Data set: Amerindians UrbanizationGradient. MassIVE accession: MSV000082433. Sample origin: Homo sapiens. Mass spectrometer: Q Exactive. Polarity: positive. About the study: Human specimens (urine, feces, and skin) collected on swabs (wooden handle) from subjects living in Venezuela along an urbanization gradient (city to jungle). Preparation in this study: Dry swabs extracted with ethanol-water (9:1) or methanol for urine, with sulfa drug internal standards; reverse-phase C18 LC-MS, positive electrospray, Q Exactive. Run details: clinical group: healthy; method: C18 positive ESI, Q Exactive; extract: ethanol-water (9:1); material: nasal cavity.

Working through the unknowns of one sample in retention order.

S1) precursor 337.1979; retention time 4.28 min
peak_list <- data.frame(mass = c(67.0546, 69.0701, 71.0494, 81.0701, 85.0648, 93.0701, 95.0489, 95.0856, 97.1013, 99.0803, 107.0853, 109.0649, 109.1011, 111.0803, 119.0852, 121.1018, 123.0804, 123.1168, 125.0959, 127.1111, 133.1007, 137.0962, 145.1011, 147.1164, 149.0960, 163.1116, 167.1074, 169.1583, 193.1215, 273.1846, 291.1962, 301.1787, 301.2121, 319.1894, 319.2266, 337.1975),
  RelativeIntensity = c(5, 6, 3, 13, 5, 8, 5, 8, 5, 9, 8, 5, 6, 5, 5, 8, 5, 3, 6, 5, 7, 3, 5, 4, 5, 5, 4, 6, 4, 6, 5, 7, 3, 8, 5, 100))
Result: Best ion formula, uncertain: C17H30NaO5+. Another ion of the same compound would help confirm this.
Annotated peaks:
  67.0546 C5H7+
  69.0701 C5H9+
  71.0494 C4H7O+
  81.0701 C6H9+
  85.0648 C5H9O+
  93.0701 C7H9+
  95.0489 C6H7O+
  95.0856 C7H11+
  97.1013 C7H13+
  99.0803 C6H11O+
  107.0853 C8H11+
  109.0649 C7H9O+
  109.1011 C8H13+
  111.0803 C7H11O+
  119.0852 C9H11+
  123.0804 C8H11O+
  123.1168 C9H15+
  125.0959 C8H13O+
  127.1111 C8H15O+
  133.1007 C10H13+
  137.0962 C9H13O+
  145.1011 C11H13+
  147.1164 C11H15+
  149.0960 C10H13O+
  163.1116 C11H15O+
  167.1074 C10H15O2+
  169.1583 C11H21O+
  319.1894 C17H28NaO4+
  337.1975 precursor

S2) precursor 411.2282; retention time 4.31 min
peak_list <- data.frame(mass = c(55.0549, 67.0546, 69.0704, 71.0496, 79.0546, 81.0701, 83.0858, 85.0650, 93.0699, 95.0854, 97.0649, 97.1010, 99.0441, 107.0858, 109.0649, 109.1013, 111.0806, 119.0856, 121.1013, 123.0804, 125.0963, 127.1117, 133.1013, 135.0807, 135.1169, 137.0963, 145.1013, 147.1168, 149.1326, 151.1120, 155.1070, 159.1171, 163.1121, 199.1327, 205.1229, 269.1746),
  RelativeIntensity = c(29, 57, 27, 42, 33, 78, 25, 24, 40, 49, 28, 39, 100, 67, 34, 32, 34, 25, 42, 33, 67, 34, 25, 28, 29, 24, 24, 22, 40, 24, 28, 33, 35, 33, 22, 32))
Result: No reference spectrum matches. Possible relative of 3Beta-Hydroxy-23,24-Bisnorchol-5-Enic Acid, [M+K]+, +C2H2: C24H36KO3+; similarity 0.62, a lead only. No formula scored well. Fragments with one fitting formula: 163.1121 C11H15O+, 159.1171 C12H15+, 155.1070 C9H15O2+, 151.1120 C10H15O+, 149.1326 C11H17+, 147.1168 C11H15+, 145.1013 C11H13+, 137.0963 C9H13O+, 135.1169 C10H15+, 135.0807 C9H11O+, 133.1013 C10H13+, 125.0963 C8H13O+, 119.0856 C9H11+, 111.0806 C7H11O+, 109.1013 C8H13+, 109.0649 C7H9O+, 107.0858 C8H11+, 97.1010 C7H13+, 97.0649 C6H9O+, 95.0854 C7H11+, 93.0699 C7H9+, 85.0650 C5H9O+, 83.0858 C6H11+, 81.0701 C6H9+, 79.0546 C6H7+, 71.0496 C4H7O+, 69.0704 C5H9+, 67.0546 C5H7+, 55.0549 C4H7+.

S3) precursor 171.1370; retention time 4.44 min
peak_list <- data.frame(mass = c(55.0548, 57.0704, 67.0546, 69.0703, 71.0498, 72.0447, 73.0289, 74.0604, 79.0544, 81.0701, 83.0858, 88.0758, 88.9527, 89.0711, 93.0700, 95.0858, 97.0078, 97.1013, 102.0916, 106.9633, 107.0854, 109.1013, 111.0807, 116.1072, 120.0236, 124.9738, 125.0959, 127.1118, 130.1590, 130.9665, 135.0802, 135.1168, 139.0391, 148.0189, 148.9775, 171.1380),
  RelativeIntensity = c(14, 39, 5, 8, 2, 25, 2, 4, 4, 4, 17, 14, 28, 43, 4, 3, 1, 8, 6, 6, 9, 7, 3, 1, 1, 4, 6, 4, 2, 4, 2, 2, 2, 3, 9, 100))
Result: Ion formula C10H19O2+; adduct and structure open.

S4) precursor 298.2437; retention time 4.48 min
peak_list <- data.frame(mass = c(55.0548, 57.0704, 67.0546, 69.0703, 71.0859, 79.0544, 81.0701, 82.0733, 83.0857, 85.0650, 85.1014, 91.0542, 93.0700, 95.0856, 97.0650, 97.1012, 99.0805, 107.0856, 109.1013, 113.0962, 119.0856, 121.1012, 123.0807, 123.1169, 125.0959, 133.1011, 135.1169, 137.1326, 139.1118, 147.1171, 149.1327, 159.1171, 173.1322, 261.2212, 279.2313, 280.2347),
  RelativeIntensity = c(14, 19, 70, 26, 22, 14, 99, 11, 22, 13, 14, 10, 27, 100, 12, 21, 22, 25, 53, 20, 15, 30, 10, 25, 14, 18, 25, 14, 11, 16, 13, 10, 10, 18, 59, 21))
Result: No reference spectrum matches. No formula scored well. Fragments with one fitting formula: 97.1012 C7H13+, 97.0650 C6H9O+, 95.0856 C7H11+, 93.0700 C7H9+, 91.0542 C7H7+, 85.1014 C6H13+, 85.0650 C5H9O+, 83.0857 C6H11+, 81.0701 C6H9+, 79.0544 C6H7+, 71.0859 C5H11+, 69.0703 C5H9+, 67.0546 C5H7+, 57.0704 C4H9+, 55.0548 C4H7+.

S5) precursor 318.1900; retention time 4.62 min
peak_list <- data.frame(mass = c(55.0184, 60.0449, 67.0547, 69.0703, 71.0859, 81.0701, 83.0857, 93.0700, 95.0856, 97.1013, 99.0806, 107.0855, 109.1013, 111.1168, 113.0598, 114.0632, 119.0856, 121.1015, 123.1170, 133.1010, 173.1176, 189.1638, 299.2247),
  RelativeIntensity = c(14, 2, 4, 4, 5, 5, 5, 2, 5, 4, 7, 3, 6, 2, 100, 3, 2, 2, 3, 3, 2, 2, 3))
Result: Ion C15H28NO6+, likely [M+NH4]+ of C15H24O6; structure open.
Annotated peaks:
  55.0184 C3H3O+
  69.0703 C5H9+
  71.0859 C5H11+
  81.0701 C6H9+
  83.0857 C6H11+
  95.0856 C7H11+
  97.1013 C7H13+
  99.0806 C6H11O+
  109.1013 C8H13+
  113.0598 C6H9O2+
Possible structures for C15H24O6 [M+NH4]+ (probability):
  2-[2-(2-prop-2-enoyloxypropoxy)propoxy]propyl prop-2-enoate, C=CC(=O)OCC(C)OCC(C)OCC(C)OC(=O)C=C, p=0.22
  C=CC(=O)OCC(C)OCC(C)OC(C)COC(=O)C=C, p=0.17
  C=CC(=O)OC(C)COCC(C)OCC(C)OC(=O)C=C, p=0.10
  3-[3-(3-prop-2-enoyloxypropoxy)propoxy]propyl prop-2-enoate, C=CC(=O)OCCCOCCCOCCCOC(=O)C=C, p=0.04
  other, p=0.47

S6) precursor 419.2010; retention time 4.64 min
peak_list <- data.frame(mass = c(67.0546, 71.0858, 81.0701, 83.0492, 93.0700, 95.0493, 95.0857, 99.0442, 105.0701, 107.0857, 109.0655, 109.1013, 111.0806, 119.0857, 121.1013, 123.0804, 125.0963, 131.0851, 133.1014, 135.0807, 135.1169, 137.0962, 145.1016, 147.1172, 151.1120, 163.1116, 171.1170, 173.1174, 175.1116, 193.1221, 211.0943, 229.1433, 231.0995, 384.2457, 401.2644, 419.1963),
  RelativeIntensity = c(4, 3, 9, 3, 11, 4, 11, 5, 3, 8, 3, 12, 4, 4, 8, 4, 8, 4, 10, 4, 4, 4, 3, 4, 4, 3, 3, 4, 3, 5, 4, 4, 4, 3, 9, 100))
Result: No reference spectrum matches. No formula scored well. Fragments with one fitting formula: 171.1170 C13H15+, 151.1120 C10H15O+, 147.1172 C11H15+, 145.1016 C11H13+, 137.0962 C9H13O+, 135.1169 C10H15+, 135.0807 C9H11O+, 133.1014 C10H13+, 131.0851 C10H11+, 125.0963 C8H13O+, 119.0857 C9H11+, 111.0806 C7H11O+, 109.1013 C8H13+, 109.0655 C7H9O+, 107.0857 C8H11+, 105.0701 C8H9+, 99.0442 C5H7O2+, 95.0857 C7H11+, 95.0493 C6H7O+, 93.0700 C7H9+, 83.0492 C5H7O+, 81.0701 C6H9+, 71.0858 C5H11+, 67.0546 C5H7+.

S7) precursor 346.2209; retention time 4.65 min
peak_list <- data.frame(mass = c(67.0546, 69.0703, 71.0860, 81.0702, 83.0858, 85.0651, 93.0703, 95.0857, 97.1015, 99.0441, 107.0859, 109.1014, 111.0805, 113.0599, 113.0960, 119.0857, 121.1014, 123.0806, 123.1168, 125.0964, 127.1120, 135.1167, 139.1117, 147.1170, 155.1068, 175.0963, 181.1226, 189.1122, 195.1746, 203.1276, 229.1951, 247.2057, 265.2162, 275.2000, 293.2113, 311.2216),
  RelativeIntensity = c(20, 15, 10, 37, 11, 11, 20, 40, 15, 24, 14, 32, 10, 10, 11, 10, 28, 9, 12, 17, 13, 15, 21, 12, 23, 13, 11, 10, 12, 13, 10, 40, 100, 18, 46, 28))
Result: Best ion formula, uncertain: C17H32NO6+. Another ion of the same compound would help confirm this.
Annotated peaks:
  67.0546 C5H7+
  69.0703 C5H9+
  71.0860 C5H11+
  81.0702 C6H9+
  83.0858 C6H11+
  85.0651 C5H9O+
  93.0703 C7H9+
  95.0857 C7H11+
  97.1015 C7H13+
  99.0441 C5H7O2+
  107.0859 C8H11+
  109.1014 C8H13+
  111.0805 C7H11O+
  113.0599 C6H9O2+
  113.0960 C7H13O+
  119.0857 C9H11+
  123.0806 C8H11O+
  123.1168 C9H15+
  125.0964 C8H13O+
  127.1120 C8H15O+
  135.1167 C10H15+
  139.1117 C9H15O+
  147.1170 C11H15+
  155.1068 C9H15O2+
  175.0963 C8H15O4+
  181.1226 C11H17O2+
  189.1122 C9H17O4+
  195.1746 C13H23O+
  203.1276 C10H19O4+

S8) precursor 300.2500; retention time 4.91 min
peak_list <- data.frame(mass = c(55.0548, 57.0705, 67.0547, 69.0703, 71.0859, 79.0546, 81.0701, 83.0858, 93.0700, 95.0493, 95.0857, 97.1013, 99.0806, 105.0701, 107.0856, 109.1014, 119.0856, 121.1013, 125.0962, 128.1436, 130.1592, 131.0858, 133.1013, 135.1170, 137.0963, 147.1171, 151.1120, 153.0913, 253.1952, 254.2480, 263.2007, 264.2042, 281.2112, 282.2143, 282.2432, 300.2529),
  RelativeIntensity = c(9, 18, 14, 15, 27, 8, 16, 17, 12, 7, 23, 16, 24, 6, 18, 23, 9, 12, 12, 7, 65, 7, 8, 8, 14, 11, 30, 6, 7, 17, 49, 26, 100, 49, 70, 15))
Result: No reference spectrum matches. No formula scored well. Fragments with one fitting formula: 130.1592 C8H20N+, 99.0806 C6H11O+, 97.1013 C7H13+, 95.0857 C7H11+, 95.0493 C6H7O+, 93.0700 C7H9+, 83.0858 C6H11+, 81.0701 C6H9+, 79.0546 C6H7+, 71.0859 C5H11+, 69.0703 C5H9+, 67.0547 C5H7+, 57.0705 C4H9+, 55.0548 C4H7+.

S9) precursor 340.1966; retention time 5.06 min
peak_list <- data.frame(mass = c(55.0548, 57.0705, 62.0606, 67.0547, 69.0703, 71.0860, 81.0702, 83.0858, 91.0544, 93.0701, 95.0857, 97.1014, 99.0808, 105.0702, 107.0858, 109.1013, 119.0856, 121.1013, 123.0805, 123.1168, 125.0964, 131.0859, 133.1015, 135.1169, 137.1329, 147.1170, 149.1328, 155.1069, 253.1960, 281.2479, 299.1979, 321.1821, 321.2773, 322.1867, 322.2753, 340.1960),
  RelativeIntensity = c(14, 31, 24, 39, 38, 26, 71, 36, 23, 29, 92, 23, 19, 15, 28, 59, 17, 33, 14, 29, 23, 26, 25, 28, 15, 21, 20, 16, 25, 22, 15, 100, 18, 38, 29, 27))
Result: Best ion formula, uncertain: C20H28NaO3+. What was isolated is the M+1 isotope of that ion.

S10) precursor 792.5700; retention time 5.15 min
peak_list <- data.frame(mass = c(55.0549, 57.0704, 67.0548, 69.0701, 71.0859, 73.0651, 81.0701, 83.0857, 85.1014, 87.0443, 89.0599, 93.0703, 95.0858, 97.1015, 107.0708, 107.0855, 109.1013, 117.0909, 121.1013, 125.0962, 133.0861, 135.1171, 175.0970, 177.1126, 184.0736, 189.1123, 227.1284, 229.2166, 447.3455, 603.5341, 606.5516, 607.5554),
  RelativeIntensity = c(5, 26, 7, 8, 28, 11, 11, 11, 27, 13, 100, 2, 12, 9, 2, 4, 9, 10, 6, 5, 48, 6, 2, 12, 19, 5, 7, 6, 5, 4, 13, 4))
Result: Tentatively CCCCCCCCCCOCCOCCOCCOCCOCCOCCOCCOCCOCCOCCOCCOCCOCCOCCO or a related isomer (C38H78O15, [M+NH4]+). Class: Organooxygen compounds.
Annotated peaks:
  55.0549 C4H7+
  57.0704 C4H9+
  67.0548 C5H7+
  69.0701 C5H9+
  71.0859 C5H11+
  73.0651 C4H9O+
  81.0701 C6H9+
  83.0857 C6H11+
  85.1014 C6H13+
  87.0443 C4H7O2+
  89.0599 C4H9O2+
  95.0858 C7H11+
  97.1015 C7H13+
  107.0855 C8H11+
  109.1013 C8H13+
  117.0909 C6H13O2+
  125.0962 C8H13O+
  133.0861 C6H13O3+
  135.1171 C10H15+
  177.1126 C8H17O4+
  184.0736 C9H12O4+•
  189.1123 C9H17O4+
  227.1284 C12H19O4+
  229.2166 C14H29O2+
Possible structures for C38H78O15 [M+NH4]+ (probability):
  CCCCCCCCCCOCCOCCOCCOCCOCCOCCOCCOCCOCCOCCOCCOCCOCCOCCO, p=0.67
  other, p=0.33

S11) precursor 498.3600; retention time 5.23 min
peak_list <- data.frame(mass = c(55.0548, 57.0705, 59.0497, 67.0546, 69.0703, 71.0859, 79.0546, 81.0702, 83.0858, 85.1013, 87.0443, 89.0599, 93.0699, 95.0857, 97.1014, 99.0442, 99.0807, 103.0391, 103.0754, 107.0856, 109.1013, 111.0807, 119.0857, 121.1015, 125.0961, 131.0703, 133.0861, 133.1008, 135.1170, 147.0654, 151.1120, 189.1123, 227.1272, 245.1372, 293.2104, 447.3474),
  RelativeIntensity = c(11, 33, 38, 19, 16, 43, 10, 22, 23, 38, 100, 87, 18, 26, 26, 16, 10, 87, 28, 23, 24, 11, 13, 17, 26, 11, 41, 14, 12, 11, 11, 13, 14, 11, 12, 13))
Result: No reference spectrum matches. No formula scored well. Fragments with one fitting formula: 151.1120 C10H15O+, 135.1170 C10H15+, 133.1008 C10H13+, 133.0861 C6H13O3+, 119.0857 C9H11+, 111.0807 C7H11O+, 109.1013 C8H13+, 107.0856 C8H11+, 103.0754 C5H11O2+, 103.0391 C4H7O3+, 99.0807 C6H11O+, 99.0442 C5H7O2+, 97.1014 C7H13+, 95.0857 C7H11+, 93.0699 C7H9+, 89.0599 C4H9O2+, 87.0443 C4H7O2+, 85.1013 C6H13+, 83.0858 C6H11+, 81.0702 C6H9+, 79.0546 C6H7+, 71.0859 C5H11+, 69.0703 C5H9+, 67.0546 C5H7+, 59.0497 C3H7O+, 57.0705 C4H9+, 55.0548 C4H7+. Often a marker: 133.0861 (polyethylene glycol unit), 89.0599 (polyethylene glycol unit); isomers are possible.

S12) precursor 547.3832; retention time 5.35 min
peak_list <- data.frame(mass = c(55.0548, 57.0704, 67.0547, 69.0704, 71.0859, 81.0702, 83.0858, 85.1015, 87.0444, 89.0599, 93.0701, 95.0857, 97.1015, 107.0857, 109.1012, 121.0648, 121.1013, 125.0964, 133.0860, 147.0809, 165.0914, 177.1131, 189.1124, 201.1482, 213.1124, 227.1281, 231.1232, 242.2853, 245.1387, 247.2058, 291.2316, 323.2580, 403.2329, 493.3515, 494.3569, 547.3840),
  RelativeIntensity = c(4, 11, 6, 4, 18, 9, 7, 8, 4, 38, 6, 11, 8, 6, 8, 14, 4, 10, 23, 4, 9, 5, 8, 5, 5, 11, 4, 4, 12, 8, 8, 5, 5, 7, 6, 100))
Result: Tentatively CCCCCCCCCCCOCCOCCOCCOCCOCCOCCOCCOCCO or a related isomer (C27H56O9, [M+Na]+). Another ion of the same compound would help confirm this.
Annotated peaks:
  55.0548 C4H7+
  57.0704 C4H9+
  67.0547 C5H7+
  69.0704 C5H9+
  71.0859 C5H11+
  81.0702 C6H9+
  83.0858 C6H11+
  85.1015 C6H13+
  87.0444 C4H7O2+
  89.0599 C4H9O2+
  93.0701 C7H9+
  95.0857 C7H11+
  97.1015 C7H13+
  107.0857 C8H11+
  109.1012 C8H13+
  121.0648 C8H9O+
  125.0964 C8H13O+
  133.0860 C6H13O3+
  147.0809 C10H11O+
  165.0914 C10H13O2+
  177.1131 C8H17O4+
  189.1124 C9H17O4+
  201.1482 C11H21O3+
  213.1124 C11H17O4+
  227.1281 C12H19O4+
  231.1232 C11H19O5+
  245.1387 C12H21O5+
  247.2058 C17H27O+
  291.2316 C19H31O2+
  403.2329 C18H36NaO8+
  547.3840 precursor

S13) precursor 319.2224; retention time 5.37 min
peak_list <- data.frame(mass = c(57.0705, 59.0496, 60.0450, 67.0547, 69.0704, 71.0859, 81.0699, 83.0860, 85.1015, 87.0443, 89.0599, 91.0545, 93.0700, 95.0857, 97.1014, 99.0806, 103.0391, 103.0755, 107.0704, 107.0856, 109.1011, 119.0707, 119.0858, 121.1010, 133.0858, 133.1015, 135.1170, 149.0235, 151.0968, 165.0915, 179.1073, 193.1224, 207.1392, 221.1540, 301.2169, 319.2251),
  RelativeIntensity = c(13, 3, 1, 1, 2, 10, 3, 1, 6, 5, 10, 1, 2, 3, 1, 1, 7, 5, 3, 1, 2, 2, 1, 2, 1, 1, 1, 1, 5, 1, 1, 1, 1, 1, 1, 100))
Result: Ion C18H32NaO3+, likely [M+Na]+ of C18H32O3; structure open.
Annotated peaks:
  57.0705 C4H9+
  59.0496 C3H7O+
  67.0547 C5H7+
  69.0704 C5H9+
  71.0859 C5H11+
  81.0699 C6H9+
  83.0860 C6H11+
  85.1015 C6H13+
  87.0443 C4H7O2+
  91.0545 C7H7+
  93.0700 C7H9+
  95.0857 C7H11+
  97.1014 C7H13+
  99.0806 C6H11O+
  103.0391 C4H7O3+
  103.0755 C5H11O2+
  107.0704 C4H11O3+
  107.0856 C8H11+
  109.1011 C8H13+
  119.0707 C5H11O3+
  119.0858 C9H11+
  133.1015 C10H13+
  135.1170 C10H15+
  165.0915 C10H13O2+
  179.1073 C11H15O2+
  193.1224 C12H17O2+
  207.1392 C13H19O2+
  221.1540 C14H21O2+
  319.2251 precursor

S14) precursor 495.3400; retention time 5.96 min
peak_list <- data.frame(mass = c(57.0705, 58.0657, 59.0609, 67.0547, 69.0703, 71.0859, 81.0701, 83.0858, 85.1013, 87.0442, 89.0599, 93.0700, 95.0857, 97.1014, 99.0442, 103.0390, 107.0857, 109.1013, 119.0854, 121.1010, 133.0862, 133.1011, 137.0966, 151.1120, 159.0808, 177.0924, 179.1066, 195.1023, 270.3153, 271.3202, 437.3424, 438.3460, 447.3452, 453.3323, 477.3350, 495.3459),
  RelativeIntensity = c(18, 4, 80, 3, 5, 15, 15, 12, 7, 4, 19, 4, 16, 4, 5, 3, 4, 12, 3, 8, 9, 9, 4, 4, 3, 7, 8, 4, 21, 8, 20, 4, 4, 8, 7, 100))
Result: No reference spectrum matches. No formula scored well. Fragments with one fitting formula: 133.1011 C10H13+, 133.0862 C6H13O3+, 109.1013 C8H13+, 99.0442 C5H7O2+, 97.1014 C7H13+, 95.0857 C7H11+, 93.0700 C7H9+, 89.0599 C4H9O2+, 85.1013 C6H13+, 83.0858 C6H11+, 81.0701 C6H9+, 71.0859 C5H11+, 69.0703 C5H9+, 59.0609 C2H7N2+, 57.0705 C4H9+. Often a marker: 89.0599 (polyethylene glycol unit); isomers are possible.

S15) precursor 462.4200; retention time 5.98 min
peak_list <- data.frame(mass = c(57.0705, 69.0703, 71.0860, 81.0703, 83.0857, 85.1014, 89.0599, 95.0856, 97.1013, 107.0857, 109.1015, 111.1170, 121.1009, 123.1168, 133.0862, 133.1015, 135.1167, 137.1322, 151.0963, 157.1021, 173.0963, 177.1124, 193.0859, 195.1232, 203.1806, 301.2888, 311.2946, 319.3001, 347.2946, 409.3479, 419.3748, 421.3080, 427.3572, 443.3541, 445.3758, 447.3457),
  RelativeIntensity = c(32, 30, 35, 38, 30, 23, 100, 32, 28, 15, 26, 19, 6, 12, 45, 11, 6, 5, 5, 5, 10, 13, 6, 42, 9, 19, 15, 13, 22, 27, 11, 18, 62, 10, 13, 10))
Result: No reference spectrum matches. No formula scored well. Fragments with one fitting formula: 137.1322 C10H17+, 135.1167 C10H15+, 133.1015 C10H13+, 133.0862 C6H13O3+, 123.1168 C9H15+, 111.1170 C8H15+, 109.1015 C8H13+, 107.0857 C8H11+, 97.1013 C7H13+, 95.0856 C7H11+, 89.0599 C4H9O2+, 85.1014 C6H13+, 83.0857 C6H11+, 81.0703 C6H9+, 71.0860 C5H11+, 69.0703 C5H9+, 57.0705 C4H9+. Often a marker: 133.0862 (polyethylene glycol unit), 89.0599 (polyethylene glycol unit); isomers are possible.
